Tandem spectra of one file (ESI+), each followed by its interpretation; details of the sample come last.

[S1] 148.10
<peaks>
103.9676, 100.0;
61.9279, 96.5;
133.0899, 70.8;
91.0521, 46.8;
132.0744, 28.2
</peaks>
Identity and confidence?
Reads as inorganic or metal-containing ion. A better scan would help confirm this. It comes off at 18.2 min.

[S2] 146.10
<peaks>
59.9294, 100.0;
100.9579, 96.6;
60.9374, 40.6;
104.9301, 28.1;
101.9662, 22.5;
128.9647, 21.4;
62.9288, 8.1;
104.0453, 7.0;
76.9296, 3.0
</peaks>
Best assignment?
Reads as inorganic or metal-containing ion. It comes off at 18.2 min.

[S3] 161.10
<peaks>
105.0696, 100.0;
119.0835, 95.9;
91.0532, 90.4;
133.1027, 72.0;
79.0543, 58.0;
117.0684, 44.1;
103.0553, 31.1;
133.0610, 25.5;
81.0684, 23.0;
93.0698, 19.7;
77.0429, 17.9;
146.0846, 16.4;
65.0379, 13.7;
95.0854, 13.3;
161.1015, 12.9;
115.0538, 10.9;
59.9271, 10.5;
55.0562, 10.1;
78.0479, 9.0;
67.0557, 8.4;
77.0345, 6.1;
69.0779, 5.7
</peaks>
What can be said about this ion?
No formula scored well. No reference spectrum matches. It comes off at 18.2 min.

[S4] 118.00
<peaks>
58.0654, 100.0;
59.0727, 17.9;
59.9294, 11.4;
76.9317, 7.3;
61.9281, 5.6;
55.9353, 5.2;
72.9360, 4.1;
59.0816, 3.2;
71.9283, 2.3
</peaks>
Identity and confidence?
Reads as inorganic or metal-containing ion. A better scan would help confirm this. It comes off at 18.2 min.

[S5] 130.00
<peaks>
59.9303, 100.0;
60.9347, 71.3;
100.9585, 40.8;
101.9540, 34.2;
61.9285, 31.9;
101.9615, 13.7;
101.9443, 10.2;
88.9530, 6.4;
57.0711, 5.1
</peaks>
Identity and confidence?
Reads as inorganic or metal-containing ion. It comes off at 18.2 min.

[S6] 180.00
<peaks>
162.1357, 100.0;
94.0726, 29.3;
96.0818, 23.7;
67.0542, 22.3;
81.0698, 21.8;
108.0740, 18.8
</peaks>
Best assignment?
No formula scored well. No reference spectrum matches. It comes off at 18.2 min.

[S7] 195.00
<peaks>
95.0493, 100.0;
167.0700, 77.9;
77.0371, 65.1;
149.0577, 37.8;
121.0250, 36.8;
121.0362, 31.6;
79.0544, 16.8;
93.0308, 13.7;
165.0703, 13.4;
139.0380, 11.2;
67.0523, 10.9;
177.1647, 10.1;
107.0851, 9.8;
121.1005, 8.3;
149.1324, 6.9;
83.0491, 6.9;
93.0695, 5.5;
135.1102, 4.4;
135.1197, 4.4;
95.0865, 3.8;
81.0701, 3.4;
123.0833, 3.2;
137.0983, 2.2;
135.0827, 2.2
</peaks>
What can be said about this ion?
No formula scored well. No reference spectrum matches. It comes off at 18.2 min.

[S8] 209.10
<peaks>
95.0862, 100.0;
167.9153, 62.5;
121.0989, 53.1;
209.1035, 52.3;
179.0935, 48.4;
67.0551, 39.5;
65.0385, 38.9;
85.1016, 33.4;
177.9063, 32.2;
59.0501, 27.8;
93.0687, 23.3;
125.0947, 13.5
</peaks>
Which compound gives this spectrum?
Reads as inorganic or metal-containing ion. A better scan would help confirm this. It comes off at 18.2 min.

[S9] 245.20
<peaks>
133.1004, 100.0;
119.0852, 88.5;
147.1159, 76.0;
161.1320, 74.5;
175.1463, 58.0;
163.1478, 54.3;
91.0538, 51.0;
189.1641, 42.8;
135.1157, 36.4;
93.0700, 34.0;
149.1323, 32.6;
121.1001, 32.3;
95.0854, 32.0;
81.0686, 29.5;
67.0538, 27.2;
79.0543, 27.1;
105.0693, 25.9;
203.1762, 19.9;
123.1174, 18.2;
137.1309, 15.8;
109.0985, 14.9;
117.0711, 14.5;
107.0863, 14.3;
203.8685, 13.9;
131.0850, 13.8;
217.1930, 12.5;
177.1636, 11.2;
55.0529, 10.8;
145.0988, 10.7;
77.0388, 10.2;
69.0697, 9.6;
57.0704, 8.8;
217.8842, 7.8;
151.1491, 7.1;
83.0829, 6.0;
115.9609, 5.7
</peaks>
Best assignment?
Reads as inorganic or metal-containing ion. A better scan would help confirm this. It comes off at 18.2 min.

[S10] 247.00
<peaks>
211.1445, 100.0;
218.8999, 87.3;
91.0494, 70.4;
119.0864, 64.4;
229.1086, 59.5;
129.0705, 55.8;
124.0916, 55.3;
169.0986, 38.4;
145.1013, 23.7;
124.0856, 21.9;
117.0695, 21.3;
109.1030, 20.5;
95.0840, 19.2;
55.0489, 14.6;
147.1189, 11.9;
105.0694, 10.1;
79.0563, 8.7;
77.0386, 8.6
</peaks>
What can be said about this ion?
Reads as inorganic or metal-containing ion. A better scan would help confirm this. It comes off at 18.2 min.

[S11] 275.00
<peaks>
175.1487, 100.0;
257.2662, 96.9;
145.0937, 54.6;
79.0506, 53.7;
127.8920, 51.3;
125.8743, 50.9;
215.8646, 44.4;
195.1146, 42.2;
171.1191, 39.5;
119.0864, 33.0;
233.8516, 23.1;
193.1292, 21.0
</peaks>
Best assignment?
Reads as inorganic or metal-containing ion. A better scan would help confirm this. It comes off at 18.2 min.

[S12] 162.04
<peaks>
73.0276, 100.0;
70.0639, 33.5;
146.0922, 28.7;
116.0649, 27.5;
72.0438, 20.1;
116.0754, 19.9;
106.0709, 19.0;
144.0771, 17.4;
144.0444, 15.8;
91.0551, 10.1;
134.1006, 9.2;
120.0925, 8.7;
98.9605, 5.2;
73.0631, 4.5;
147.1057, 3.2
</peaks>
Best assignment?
No formula scored well. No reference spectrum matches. It comes off at 18.2 min.

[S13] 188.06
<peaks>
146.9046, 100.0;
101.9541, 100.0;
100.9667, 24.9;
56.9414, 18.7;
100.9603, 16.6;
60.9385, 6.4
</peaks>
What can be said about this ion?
Reads as inorganic or metal-containing ion. A better scan would help confirm this. It comes off at 18.2 min.

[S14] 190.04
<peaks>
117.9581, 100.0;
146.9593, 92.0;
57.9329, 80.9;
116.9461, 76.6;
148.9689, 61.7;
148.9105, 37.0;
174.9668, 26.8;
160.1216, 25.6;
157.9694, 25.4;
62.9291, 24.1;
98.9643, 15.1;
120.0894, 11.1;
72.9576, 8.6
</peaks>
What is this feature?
Reads as inorganic or metal-containing ion. A better scan would help confirm this. It comes off at 18.2 min.

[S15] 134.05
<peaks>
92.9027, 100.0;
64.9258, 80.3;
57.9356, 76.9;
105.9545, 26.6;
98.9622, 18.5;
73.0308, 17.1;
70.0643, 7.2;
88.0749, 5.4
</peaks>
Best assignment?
Reads as inorganic or metal-containing ion. It comes off at 18.2 min.

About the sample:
Source: Mus musculus
Instrument: ABI Sciex 5600 TripleTOF
Treatment: none (chow diet)
Genotype: Ahr heterozygous (Ahr+/-)
Material: serum
Sample: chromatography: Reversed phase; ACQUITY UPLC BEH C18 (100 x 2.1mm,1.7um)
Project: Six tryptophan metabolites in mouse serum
